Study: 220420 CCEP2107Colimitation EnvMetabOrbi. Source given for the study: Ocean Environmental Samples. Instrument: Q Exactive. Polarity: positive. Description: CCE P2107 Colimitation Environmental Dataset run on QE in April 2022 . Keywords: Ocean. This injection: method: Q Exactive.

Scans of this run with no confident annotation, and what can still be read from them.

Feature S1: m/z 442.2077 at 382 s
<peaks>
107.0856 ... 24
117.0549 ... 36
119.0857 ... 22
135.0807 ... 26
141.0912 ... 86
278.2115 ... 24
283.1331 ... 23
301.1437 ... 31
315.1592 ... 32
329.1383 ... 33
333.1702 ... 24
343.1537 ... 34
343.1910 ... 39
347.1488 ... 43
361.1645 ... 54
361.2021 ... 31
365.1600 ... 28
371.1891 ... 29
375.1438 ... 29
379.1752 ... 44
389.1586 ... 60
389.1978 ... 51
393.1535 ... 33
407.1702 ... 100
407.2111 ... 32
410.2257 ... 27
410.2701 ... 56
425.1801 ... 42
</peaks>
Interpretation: Composition C21H32NO9+; not identified further. A better scan would help confirm this. (p = 0.98).
Peak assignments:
- m/z 107.0856 C8H11+
- m/z 117.0549 C5H9O3+
- m/z 119.0857 C9H11+
- m/z 135.0807 C9H11O+
- m/z 141.0912 C8H13O2+
- m/z 278.2115 C17H28NO2+
- m/z 283.1331 C18H19O3+
- m/z 301.1437 C18H21O4+
- m/z 315.1592 C19H23O4+
- m/z 329.1383 C19H21O5+
- m/z 333.1702 C19H25O5+
- m/z 343.1537 C20H23O5+ (loss of CH9NO4)
- m/z 347.1488 C19H23O6+ (loss of C2H9NO3)
- m/z 361.1645 C20H25O6+ (loss of CH7NO3)
- m/z 365.1600 C19H25O7+ (loss of C2H7NO2)
- m/z 375.1438 C20H23O7+ (loss of CH9NO2)
- m/z 379.1752 C20H27O7+ (loss of CH5NO2)
- m/z 407.1702 C21H27O8+ (loss of H2O + NH3)
- m/z 425.1801 C21H29O9+ (loss of NH3)

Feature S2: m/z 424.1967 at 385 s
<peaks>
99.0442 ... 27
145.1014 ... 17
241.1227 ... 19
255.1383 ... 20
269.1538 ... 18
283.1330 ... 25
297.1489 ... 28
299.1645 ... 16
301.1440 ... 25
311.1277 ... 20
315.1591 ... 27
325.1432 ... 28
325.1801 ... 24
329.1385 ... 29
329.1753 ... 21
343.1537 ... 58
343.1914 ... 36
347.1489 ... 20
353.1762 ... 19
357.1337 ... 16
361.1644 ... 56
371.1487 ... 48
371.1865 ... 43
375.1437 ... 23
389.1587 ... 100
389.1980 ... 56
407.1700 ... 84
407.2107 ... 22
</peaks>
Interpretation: Likely formula C21H26O8 ([M+NH4]+, ion C21H30NO8+). (p = 0.94).
Peak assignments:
- m/z 99.0442 C5H7O2+
- m/z 241.1227 C16H17O2+
- m/z 255.1383 C17H19O2+
- m/z 269.1538 C18H21O2+
- m/z 283.1330 C18H19O3+
- m/z 297.1489 C19H21O3+
- m/z 299.1645 C19H23O3+
- m/z 301.1440 C18H21O4+
- m/z 311.1277 C19H19O4+
- m/z 315.1591 C19H23O4+
- m/z 325.1432 C20H21O4+ (loss of CH9NO4)
- m/z 329.1385 C19H21O5+ (loss of C2H9NO3)
- m/z 329.1753 C20H25O4+ (loss of CH5NO4)
- m/z 343.1537 C20H23O5+ (loss of CH7NO3)
- m/z 347.1489 C19H23O6+ (loss of C2H7NO2)
- m/z 357.1337 C20H21O6+ (loss of CH9NO2)
- m/z 361.1644 C20H25O6+ (loss of CH5NO2)
- m/z 371.1487 C21H23O6+ (loss of 2 H2O + NH3)
- m/z 375.1437 C20H23O7+ (loss of CH7NO)
- m/z 407.1700 C21H27O8+ (loss of NH3)

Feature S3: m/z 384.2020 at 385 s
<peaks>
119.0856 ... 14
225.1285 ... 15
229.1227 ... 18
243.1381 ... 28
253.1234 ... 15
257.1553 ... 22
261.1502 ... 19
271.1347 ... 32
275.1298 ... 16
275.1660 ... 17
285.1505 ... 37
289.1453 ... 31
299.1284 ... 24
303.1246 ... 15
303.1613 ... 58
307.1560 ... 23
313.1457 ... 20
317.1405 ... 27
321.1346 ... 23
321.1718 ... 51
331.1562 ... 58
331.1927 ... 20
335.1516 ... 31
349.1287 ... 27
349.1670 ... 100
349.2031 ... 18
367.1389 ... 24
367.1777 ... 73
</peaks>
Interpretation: Composition C19H30NO7+; not identified further. A better scan would help confirm this.

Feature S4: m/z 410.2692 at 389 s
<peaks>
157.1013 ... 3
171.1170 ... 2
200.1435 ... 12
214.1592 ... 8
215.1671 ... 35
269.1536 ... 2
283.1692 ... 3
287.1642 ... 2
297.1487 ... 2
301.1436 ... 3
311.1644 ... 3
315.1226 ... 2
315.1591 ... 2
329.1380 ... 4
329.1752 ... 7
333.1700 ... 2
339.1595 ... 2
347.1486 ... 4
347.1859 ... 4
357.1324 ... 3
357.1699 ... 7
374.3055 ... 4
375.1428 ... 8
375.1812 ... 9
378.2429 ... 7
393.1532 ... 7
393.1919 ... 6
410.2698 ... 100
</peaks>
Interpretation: Tentatively COC(=O)C=C1CCC2C3CC=C4C=C(N5CCCC5)CCC4(C)C3C(=O)CC12C or a related isomer (C26H35NO3, [M+H]+). (p = 0.51).
Ranked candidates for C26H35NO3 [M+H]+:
- 16% COC(=O)C=C1CCC2C3CC=C4C=C(N5CCCC5)CCC4(C)C3C(=O)CC12C
- 84% other
Peak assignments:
- m/z 157.1013 C12H13+
- m/z 171.1170 C13H15+
- m/z 200.1435 C14H18N+
- m/z 214.1592 C15H20N+
- m/z 215.1671 C15H21N+•
- m/z 269.1536 C18H21O2+
- m/z 283.1692 C19H23O2+
- m/z 287.1642 C18H23O3+
- m/z 297.1487 C19H21O3+
- m/z 311.1644 C20H23O3+ (loss of C6H13N)
- m/z 378.2429 C25H32NO2+ (loss of CH4O)
- m/z 410.2698 C26H36NO3+ (precursor)

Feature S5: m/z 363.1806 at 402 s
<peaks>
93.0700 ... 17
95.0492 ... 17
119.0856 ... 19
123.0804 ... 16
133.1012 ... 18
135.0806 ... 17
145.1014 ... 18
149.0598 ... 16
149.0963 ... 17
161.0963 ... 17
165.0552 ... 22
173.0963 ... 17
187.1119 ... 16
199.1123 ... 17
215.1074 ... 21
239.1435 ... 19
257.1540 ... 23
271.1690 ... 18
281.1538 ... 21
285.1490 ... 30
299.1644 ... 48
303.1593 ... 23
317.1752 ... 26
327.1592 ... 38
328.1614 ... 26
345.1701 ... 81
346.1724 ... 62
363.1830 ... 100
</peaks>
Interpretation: Precursor loses H2O to 345.1701, 2 H2O to 327.1592, CH2O2 to 317.1752, CH2O2 + H2O to 299.1644. Low-mass fragments fit 149.0963 C10H13O+, 135.0806 C9H11O+, 123.0804 C8H11O+, 119.0856 C9H11+, 95.0492 C6H7O+, 93.0700 C7H9+. No confident formula. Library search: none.

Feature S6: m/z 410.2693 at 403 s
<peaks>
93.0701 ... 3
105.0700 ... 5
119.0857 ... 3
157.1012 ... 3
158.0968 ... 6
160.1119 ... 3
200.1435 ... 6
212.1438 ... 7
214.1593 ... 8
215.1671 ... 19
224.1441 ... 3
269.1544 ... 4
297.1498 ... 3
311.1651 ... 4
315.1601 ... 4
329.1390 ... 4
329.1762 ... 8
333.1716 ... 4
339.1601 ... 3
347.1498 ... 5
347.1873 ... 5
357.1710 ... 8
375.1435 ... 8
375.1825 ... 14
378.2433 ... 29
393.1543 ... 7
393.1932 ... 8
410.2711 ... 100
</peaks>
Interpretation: Tentatively COC(=O)C=C1CCC2C3CC=C4C=C(N5CCCC5)CCC4(C)C3C(=O)CC12C or a related isomer (C26H35NO3, [M+H]+). (p = 0.51).
Ranked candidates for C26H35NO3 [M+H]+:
- 16% COC(=O)C=C1CCC2C3CC=C4C=C(N5CCCC5)CCC4(C)C3C(=O)CC12C
- 84% other
Peak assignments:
- m/z 93.0701 C7H9+
- m/z 105.0700 C8H9+
- m/z 119.0857 C9H11+
- m/z 157.1012 C12H13+
- m/z 158.0968 C11H12N+
- m/z 160.1119 C11H14N+
- m/z 200.1435 C14H18N+
- m/z 212.1438 C15H18N+
- m/z 214.1593 C15H20N+
- m/z 215.1671 C15H21N+•
- m/z 224.1441 C16H18N+
- m/z 269.1544 C18H21O2+
- m/z 297.1498 C19H21O3+
- m/z 311.1651 C20H23O3+ (loss of C6H13N)
- m/z 378.2433 C25H32NO2+ (loss of CH4O)
- m/z 410.2711 C26H36NO3+ (precursor)

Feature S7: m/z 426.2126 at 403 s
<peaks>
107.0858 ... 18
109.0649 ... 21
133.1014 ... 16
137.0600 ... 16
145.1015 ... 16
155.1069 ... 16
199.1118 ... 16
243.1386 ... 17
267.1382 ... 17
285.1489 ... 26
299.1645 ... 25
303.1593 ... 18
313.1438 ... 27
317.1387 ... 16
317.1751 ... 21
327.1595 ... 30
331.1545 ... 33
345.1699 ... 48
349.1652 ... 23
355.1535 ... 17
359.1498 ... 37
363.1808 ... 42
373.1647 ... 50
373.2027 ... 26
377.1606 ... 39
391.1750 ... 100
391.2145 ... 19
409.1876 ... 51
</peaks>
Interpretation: Likely formula C21H28O8 ([M+NH4]+, ion C21H32NO8+). A better scan would help confirm this. (p = 0.91).
Peak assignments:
- m/z 107.0858 C8H11+
- m/z 109.0649 C7H9O+
- m/z 137.0600 C8H9O2+
- m/z 155.1069 C9H15O2+
- m/z 199.1118 C14H15O+
- m/z 243.1386 C16H19O2+
- m/z 267.1382 C18H19O2+
- m/z 285.1489 C18H21O3+
- m/z 299.1645 C19H23O3+
- m/z 303.1593 C18H23O4+
- m/z 313.1438 C19H21O4+
- m/z 317.1387 C18H21O5+
- m/z 317.1751 C19H25O4+
- m/z 327.1595 C20H23O4+ (loss of CH9NO4)
- m/z 331.1545 C19H23O5+ (loss of C2H9NO3)
- m/z 345.1699 C20H25O5+ (loss of CH7NO3)
- m/z 349.1652 C19H25O6+ (loss of C2H7NO2)
- m/z 355.1535 C21H23O5+ (loss of H9NO3)
- m/z 359.1498 C20H23O6+ (loss of CH9NO2)
- m/z 363.1808 C20H27O6+ (loss of CH5NO2)
- m/z 373.1647 C21H25O6+ (loss of 2 H2O + NH3)
- m/z 377.1606 C20H25O7+ (loss of CH7NO)
- m/z 391.1750 C21H27O7+ (loss of H2O + NH3)

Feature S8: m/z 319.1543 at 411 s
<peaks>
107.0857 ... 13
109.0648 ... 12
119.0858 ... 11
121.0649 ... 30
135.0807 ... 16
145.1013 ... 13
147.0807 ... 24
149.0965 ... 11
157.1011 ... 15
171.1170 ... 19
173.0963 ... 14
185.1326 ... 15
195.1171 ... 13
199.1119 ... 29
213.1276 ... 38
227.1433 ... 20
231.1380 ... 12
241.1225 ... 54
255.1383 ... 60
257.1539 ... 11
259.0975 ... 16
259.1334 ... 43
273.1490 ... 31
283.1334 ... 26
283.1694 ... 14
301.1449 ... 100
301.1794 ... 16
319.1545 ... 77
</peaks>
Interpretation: Composition C18H23O5+; not identified further. May be an in-source fragment. (p = 1.00).
Peak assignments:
- m/z 107.0857 C8H11+
- m/z 109.0648 C7H9O+
- m/z 119.0858 C9H11+
- m/z 121.0649 C8H9O+
- m/z 135.0807 C9H11O+
- m/z 147.0807 C10H11O+
- m/z 149.0965 C10H13O+
- m/z 157.1011 C12H13+
- m/z 171.1170 C13H15+
- m/z 173.0963 C12H13O+
- m/z 185.1326 C14H17+
- m/z 195.1171 C15H15+
- m/z 199.1119 C14H15O+
- m/z 213.1276 C15H17O+
- m/z 227.1433 C16H19O+ (loss of C2H4O4)
- m/z 231.1380 C15H19O2+ (loss of C3H4O3)
- m/z 241.1225 C16H17O2+ (loss of C2H6O3)
- m/z 255.1383 C17H19O2+ (loss of CH2O2 + H2O)
- m/z 257.1539 C17H21O2+ (loss of CH2O3)
- m/z 259.0975 C15H15O4+ (loss of C3H8O)
- m/z 259.1334 C16H19O3+ (loss of C2H4O2)
- m/z 273.1490 C17H21O3+ (loss of CH2O2)
- m/z 283.1334 C18H19O3+ (loss of 2 H2O)
- m/z 319.1545 C18H23O5+ (precursor)

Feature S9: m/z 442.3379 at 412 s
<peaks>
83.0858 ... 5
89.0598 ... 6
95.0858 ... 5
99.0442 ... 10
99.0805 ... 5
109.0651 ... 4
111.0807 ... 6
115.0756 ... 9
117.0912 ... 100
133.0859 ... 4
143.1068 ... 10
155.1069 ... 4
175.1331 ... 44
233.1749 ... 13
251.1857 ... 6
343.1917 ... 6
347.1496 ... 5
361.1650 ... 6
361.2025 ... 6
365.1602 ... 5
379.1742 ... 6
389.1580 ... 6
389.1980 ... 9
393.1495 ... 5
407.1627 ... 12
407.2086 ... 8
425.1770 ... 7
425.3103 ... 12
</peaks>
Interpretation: Tentatively PPG (7), CC(O)COC(C)COC(C)COC(C)COC(C)COC(C)COC(C)CO or a related isomer (C21H44O8, [M+NH4]+). A better scan would help confirm this. (p = 0.53).
Ranked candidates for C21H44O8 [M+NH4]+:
- 7% PPG (7), CC(O)COC(C)COC(C)COC(C)COC(C)COC(C)COC(C)CO
- 3% OCCCOCCCOCCCOCCCOCCCOCCCOCCCO
- 90% other
Peak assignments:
- m/z 83.0858 C6H11+
- m/z 89.0598 C4H9O2+
- m/z 95.0858 C7H11+
- m/z 99.0442 C5H7O2+
- m/z 99.0805 C6H11O+
- m/z 109.0651 C7H9O+
- m/z 111.0807 C7H11O+
- m/z 115.0756 C6H11O2+
- m/z 117.0912 C6H13O2+
- m/z 143.1068 C8H15O2+
- m/z 155.1069 C9H15O2+
- m/z 175.1331 C9H19O3+
- m/z 233.1749 C12H25O4+
- m/z 251.1857 C12H27O5+
- m/z 425.3103 C21H45O8+ (loss of NH3)

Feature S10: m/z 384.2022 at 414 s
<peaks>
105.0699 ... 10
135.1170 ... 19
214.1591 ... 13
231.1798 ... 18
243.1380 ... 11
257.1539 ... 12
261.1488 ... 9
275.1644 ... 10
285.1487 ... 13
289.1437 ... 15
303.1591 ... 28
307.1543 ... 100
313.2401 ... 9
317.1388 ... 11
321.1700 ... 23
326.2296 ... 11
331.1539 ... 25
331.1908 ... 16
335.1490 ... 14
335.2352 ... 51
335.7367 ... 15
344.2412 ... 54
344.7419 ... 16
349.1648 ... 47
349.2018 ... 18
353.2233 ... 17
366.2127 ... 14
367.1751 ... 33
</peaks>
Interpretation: Likely formula C19H26O7 ([M+NH4]+, ion C19H30NO7+). (p = 0.90).
Peak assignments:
- m/z 105.0699 C8H9+
- m/z 135.1170 C10H15+
- m/z 214.1591 C15H20N+
- m/z 243.1380 C16H19O2+
- m/z 257.1539 C17H21O2+
- m/z 261.1488 C16H21O3+
- m/z 275.1644 C17H23O3+
- m/z 285.1487 C18H21O3+ (loss of CH9NO4)
- m/z 289.1437 C17H21O4+ (loss of C2H9NO3)
- m/z 303.1591 C18H23O4+ (loss of CH7NO3)
- m/z 307.1543 C17H23O5+ (loss of C2H7NO2)
- m/z 317.1388 C18H21O5+ (loss of CH9NO2)
- m/z 321.1700 C18H25O5+ (loss of CH5NO2)
- m/z 331.1539 C19H23O5+ (loss of 2 H2O + NH3)
- m/z 335.1490 C18H23O6+ (loss of CH7NO)
- m/z 349.1648 C19H25O6+ (loss of H2O + NH3)
- m/z 367.1751 C19H27O7+ (loss of NH3)

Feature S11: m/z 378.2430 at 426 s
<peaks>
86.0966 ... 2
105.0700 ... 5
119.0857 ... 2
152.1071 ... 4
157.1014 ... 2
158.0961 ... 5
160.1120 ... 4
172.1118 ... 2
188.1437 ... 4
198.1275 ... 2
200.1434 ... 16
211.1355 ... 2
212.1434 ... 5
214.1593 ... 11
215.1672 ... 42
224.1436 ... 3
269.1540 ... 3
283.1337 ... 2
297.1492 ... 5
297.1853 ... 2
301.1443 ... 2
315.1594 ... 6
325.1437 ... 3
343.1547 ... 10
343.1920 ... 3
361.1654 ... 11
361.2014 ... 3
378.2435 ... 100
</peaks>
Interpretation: Best ion formula, uncertain: C25H32NO2+. (p = 0.88).
Peak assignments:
- m/z 86.0966 C5H12N+
- m/z 105.0700 C8H9+
- m/z 119.0857 C9H11+
- m/z 152.1071 C9H14NO+
- m/z 157.1014 C12H13+
- m/z 158.0961 C11H12N+
- m/z 160.1120 C11H14N+
- m/z 172.1118 C12H14N+
- m/z 188.1437 C13H18N+
- m/z 198.1275 C14H16N+
- m/z 200.1434 C14H18N+
- m/z 212.1434 C15H18N+
- m/z 214.1593 C15H20N+
- m/z 215.1672 C15H21N+•
- m/z 224.1436 C16H18N+
- m/z 269.1540 C18H21O2+
- m/z 297.1853 C20H25O2+ (loss of C5H7N)
- m/z 378.2435 C25H32NO2+ (precursor)

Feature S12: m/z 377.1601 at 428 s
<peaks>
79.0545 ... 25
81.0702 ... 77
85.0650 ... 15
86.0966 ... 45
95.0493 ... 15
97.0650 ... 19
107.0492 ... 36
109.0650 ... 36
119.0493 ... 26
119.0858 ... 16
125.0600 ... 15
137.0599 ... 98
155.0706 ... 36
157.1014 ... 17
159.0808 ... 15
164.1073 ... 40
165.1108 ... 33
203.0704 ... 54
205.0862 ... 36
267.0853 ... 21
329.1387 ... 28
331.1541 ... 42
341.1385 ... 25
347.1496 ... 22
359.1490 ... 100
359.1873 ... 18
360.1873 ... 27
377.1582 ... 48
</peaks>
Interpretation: Precursor loses H2O to 359.1490, CH2O to 347.1496, 2 H2O to 341.1385, CH2O2 to 331.1541. Low-mass fragments fit 164.1073 C10H14NO+, 157.1014 C12H13+, 155.0706 C8H11O3+, 137.0599 C8H9O2+, 125.0600 C7H9O2+, 119.0858 C9H11+, 109.0650 C7H9O+, 107.0492 C7H7O+, 97.0650 C6H9O+, 95.0493 C6H7O+, 86.0966 C5H12N+, 85.0650 C5H9O+, 81.0702 C6H9+, 79.0545 C6H7+. Possible markers: 86.0966 (leucine or isoleucine immonium). No confident formula. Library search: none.

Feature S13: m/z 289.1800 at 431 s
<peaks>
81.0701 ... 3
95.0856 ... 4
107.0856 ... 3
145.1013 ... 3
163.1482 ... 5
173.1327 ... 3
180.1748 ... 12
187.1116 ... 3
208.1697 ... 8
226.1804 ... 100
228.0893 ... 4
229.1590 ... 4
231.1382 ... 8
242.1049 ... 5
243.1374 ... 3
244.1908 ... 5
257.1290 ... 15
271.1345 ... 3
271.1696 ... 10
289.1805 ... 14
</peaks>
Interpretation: Best ion formula, uncertain: C18H25O3+. Much of the strong signal is not assigned to this ion.

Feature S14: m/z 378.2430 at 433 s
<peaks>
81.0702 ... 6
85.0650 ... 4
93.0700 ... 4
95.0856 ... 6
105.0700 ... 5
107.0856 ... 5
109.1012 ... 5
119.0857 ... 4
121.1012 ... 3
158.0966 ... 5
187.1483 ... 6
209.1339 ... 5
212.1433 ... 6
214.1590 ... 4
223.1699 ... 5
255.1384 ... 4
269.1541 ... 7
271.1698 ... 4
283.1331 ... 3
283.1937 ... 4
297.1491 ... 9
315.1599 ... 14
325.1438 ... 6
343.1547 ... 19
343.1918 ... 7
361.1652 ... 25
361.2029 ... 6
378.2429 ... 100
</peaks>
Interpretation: Best ion formula, uncertain: C25H32NO2+. A better scan would help confirm this. (p = 0.87).
Peak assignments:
- m/z 81.0702 C6H9+
- m/z 85.0650 C5H9O+
- m/z 93.0700 C7H9+
- m/z 95.0856 C7H11+
- m/z 105.0700 C8H9+
- m/z 107.0856 C8H11+
- m/z 109.1012 C8H13+
- m/z 119.0857 C9H11+
- m/z 121.1012 C9H13+
- m/z 158.0966 C11H12N+
- m/z 187.1483 C14H19+
- m/z 212.1433 C15H18N+
- m/z 214.1590 C15H20N+
- m/z 223.1699 C14H23O2+
- m/z 255.1384 C17H19O2+
- m/z 269.1541 C18H21O2+
- m/z 271.1698 C18H23O2+
- m/z 283.1937 C19H25NO+•
- m/z 378.2429 C25H32NO2+ (precursor)

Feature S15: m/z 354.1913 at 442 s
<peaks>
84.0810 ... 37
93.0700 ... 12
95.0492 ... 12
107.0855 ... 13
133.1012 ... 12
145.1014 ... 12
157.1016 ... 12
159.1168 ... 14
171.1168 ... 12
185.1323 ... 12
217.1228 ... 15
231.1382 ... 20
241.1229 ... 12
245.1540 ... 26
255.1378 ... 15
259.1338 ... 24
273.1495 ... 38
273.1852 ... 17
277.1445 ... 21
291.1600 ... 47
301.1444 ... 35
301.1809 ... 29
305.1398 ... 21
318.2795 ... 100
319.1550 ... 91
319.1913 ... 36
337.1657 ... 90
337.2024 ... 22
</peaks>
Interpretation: Composition C18H28NO6+; not identified further. (p = 1.00).
Peak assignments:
- m/z 93.0700 C7H9+
- m/z 95.0492 C6H7O+
- m/z 107.0855 C8H11+
- m/z 157.1016 C12H13+
- m/z 159.1168 C12H15+
- m/z 171.1168 C13H15+
- m/z 185.1323 C14H17+
- m/z 217.1228 C14H17O2+
- m/z 231.1382 C15H19O2+
- m/z 241.1229 C16H17O2+
- m/z 245.1540 C16H21O2+
- m/z 255.1378 C17H19O2+ (loss of CH9NO4)
- m/z 259.1338 C16H19O3+ (loss of C2H9NO3)
- m/z 273.1495 C17H21O3+ (loss of CH7NO3)
- m/z 277.1445 C16H21O4+ (loss of C2H7NO2)
- m/z 291.1600 C17H23O4+ (loss of CH5NO2)
- m/z 301.1444 C18H21O4+ (loss of 2 H2O + NH3)
- m/z 319.1550 C18H23O5+ (loss of H2O + NH3)
- m/z 337.1657 C18H25O6+ (loss of NH3)

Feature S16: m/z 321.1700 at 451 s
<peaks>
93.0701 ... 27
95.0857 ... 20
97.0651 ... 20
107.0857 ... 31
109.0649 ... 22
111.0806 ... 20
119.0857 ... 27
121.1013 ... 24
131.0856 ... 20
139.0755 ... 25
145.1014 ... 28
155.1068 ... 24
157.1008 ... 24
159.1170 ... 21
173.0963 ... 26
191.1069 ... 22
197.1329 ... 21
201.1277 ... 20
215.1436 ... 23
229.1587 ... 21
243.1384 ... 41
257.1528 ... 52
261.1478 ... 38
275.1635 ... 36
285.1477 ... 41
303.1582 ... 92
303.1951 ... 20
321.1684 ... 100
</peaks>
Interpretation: Likely formula C18H24O5 ([M+H]+, ion C18H25O5+). (p = 0.84).
Peak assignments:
- m/z 93.0701 C7H9+
- m/z 95.0857 C7H11+
- m/z 97.0651 C6H9O+
- m/z 107.0857 C8H11+
- m/z 109.0649 C7H9O+
- m/z 111.0806 C7H11O+
- m/z 119.0857 C9H11+
- m/z 121.1013 C9H13+
- m/z 131.0856 C10H11+
- m/z 139.0755 C8H11O2+
- m/z 155.1068 C9H15O2+
- m/z 157.1008 C12H13+
- m/z 159.1170 C12H15+
- m/z 173.0963 C12H13O+
- m/z 191.1069 C12H15O2+
- m/z 197.1329 C15H17+
- m/z 201.1277 C14H17O+
- m/z 215.1436 C15H19O+
- m/z 229.1587 C16H21O+ (loss of C2H4O4)
- m/z 243.1384 C16H19O2+ (loss of C2H6O3)
- m/z 321.1684 C18H25O5+ (precursor)

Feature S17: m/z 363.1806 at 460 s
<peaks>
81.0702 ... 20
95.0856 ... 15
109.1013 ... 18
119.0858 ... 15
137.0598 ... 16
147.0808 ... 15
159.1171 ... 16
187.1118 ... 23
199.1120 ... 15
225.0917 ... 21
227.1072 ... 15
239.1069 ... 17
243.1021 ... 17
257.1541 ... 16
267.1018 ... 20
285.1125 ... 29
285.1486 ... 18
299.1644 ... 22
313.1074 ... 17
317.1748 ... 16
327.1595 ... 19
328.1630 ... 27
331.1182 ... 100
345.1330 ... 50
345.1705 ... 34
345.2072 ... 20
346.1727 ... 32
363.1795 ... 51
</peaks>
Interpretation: Likely formula C20H26O6 ([M+H]+, ion C20H27O6+). (p = 0.91).
Peak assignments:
- m/z 81.0702 C6H9+
- m/z 95.0856 C7H11+
- m/z 109.1013 C8H13+
- m/z 119.0858 C9H11+
- m/z 137.0598 C8H9O2+
- m/z 147.0808 C10H11O+
- m/z 159.1171 C12H15+
- m/z 187.1118 C13H15O+
- m/z 199.1120 C14H15O+
- m/z 227.1072 C15H15O2+
- m/z 243.1021 C15H15O3+
- m/z 257.1541 C17H21O2+
- m/z 267.1018 C17H15O3+ (loss of C3H12O3)
- m/z 285.1125 C17H17O4+ (loss of C3H10O2)
- m/z 285.1486 C18H21O3+ (loss of C2H6O3)
- m/z 299.1644 C19H23O3+ (loss of CH2O2 + H2O)
- m/z 317.1748 C19H25O4+ (loss of CH2O2)
- m/z 327.1595 C20H23O4+ (loss of 2 H2O)
- m/z 345.1705 C20H25O5+ (loss of H2O)
- m/z 363.1795 C20H27O6+ (precursor)

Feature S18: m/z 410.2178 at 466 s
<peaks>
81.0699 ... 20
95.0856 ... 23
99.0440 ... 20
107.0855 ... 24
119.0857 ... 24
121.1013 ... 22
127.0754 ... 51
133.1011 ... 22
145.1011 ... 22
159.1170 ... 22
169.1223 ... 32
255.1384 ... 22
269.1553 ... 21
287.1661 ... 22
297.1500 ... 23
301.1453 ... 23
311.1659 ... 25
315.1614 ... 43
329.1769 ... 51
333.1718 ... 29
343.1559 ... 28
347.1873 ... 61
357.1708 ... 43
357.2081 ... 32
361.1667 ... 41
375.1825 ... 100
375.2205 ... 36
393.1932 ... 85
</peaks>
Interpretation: Likely formula C21H28O7 ([M+NH4]+, ion C21H32NO7+).

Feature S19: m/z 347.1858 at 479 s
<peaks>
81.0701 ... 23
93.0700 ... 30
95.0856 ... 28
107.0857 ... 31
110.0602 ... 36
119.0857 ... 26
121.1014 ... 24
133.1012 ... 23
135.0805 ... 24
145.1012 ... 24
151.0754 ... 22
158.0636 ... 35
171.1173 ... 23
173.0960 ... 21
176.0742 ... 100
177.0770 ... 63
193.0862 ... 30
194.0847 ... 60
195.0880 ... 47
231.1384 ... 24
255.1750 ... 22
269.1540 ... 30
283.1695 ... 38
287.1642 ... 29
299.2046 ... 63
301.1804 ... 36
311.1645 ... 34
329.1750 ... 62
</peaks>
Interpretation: Precursor loses H2O to 329.1750, 2 H2O to 311.1645, CH2O2 to 301.1804, CH2O2 + H2O to 283.1695. Low-mass fragments fit 171.1173 C13H15+, 151.0754 C9H11O2+, 135.0805 C9H11O+, 121.1014 C9H13+, 119.0857 C9H11+, 110.0602 C6H8NO+, 107.0857 C8H11+, 95.0856 C7H11+, 93.0700 C7H9+, 81.0701 C6H9+. No confident formula. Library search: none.
